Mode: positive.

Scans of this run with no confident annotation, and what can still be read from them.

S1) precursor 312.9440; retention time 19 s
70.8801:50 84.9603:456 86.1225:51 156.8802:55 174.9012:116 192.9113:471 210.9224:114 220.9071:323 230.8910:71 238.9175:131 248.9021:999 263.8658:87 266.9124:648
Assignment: Likely inorganic or metal-containing ion. (p = 0.80)

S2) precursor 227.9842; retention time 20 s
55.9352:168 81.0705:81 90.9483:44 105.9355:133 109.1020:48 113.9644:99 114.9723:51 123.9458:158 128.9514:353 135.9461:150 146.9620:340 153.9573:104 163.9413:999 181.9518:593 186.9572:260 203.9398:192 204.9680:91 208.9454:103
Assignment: Likely inorganic or metal-containing ion. (p = 0.80)

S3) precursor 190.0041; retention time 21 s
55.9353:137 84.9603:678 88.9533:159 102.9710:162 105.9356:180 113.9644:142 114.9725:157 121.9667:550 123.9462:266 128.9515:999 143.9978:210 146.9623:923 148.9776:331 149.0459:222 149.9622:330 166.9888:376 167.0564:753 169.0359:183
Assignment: Likely inorganic or metal-containing ion. (p = 0.65)

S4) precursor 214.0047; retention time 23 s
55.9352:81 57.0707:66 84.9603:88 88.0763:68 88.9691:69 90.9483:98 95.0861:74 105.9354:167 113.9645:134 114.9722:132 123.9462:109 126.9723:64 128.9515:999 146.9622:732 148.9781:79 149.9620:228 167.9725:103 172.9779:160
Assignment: Likely inorganic or metal-containing ion. (p = 0.80)

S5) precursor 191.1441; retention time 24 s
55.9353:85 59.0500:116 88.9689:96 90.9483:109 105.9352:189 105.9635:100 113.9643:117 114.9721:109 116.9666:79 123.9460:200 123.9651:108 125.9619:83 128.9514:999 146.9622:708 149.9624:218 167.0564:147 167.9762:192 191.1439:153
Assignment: Small ions: 59.0500 C3H7O+.

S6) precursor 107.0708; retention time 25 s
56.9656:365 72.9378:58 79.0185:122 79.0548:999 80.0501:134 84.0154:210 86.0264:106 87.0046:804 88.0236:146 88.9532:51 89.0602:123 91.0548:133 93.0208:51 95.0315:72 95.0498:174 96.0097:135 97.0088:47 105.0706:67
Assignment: C4H11O3+; most likely C4H10O3 as [M+H]+. No structure assigned. Much of the strong signal is not assigned to this ion.

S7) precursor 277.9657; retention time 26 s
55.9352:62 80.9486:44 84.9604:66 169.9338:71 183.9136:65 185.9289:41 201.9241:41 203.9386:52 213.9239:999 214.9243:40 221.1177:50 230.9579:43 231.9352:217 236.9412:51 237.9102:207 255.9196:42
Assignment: Likely inorganic or metal-containing ion. (p = 0.80)

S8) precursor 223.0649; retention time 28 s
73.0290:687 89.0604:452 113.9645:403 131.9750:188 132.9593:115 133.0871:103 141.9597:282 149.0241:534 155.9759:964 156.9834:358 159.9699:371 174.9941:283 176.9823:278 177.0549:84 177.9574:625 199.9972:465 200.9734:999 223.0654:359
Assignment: Small ions: 133.0871 C6H13O3+, 89.0604 C4H9O2+, 73.0290 C3H5O2+.
